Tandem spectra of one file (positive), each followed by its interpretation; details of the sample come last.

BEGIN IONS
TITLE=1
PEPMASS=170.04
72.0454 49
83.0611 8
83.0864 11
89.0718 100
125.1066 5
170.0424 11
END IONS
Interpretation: Fragments with one fitting formula: 83.0611 C4H7N2+. No confident formula. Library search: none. Eluted at 472 s.

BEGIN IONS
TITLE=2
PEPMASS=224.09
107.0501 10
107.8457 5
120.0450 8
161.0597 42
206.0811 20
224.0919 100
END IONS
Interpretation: No confident formula. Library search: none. Eluted at 472 s.

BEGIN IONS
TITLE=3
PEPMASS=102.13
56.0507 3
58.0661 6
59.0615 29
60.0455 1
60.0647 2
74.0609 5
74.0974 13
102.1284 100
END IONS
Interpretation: Fragments with one fitting formula: 74.0974 C4H12N+, 58.0661 C3H8N+. No confident formula. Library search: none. Eluted at 471 s.

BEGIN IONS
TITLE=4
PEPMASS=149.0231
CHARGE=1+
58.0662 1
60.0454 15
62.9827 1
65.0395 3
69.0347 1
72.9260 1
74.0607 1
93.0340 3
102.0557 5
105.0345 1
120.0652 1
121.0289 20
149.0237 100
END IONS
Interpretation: Fragments with one fitting formula: 102.0557 C4H8NO2+, 93.0340 C6H5O+, 65.0395 C5H5+, 60.0454 C2H6NO+. No confident formula. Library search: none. Eluted at 477 s.

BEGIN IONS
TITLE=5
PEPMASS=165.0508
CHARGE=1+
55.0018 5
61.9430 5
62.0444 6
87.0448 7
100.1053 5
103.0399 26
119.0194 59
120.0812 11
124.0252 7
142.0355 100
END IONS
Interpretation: Likely magnesium adduct ion: MgC6H9N2O2+. A better scan would help confirm this. (p = 0.92). Eluted at 473 s.

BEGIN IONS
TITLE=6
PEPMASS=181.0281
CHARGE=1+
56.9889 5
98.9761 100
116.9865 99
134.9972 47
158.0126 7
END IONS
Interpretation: Likely calcium adduct ion: CaC6H9N2O2+. (p = 0.89). Eluted at 480 s.

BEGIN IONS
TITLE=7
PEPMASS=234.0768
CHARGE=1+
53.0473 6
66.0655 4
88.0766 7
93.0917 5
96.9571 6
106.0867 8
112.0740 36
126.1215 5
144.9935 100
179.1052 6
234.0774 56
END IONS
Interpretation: No confident formula. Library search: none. Eluted at 475 s.

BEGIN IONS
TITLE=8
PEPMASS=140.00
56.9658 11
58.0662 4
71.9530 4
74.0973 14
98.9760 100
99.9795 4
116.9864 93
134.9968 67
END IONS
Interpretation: Reads as inorganic or metal-containing ion. (p = 0.80). Eluted at 478 s.

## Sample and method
Sample origin: Solirubrobacter_sp
Mass spectrometer: Q Exactive
Preparation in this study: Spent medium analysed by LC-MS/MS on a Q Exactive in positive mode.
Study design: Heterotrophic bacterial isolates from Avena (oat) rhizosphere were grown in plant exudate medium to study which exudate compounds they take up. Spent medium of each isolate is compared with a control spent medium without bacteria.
This injection: material: spent medium; treatment: bacterial isolate incubation in plant exudates; strain: URHD0082; method: Q Exactive, positive mode, LC-MS/MS
Title: Avena isolates exudates uptake
Accession: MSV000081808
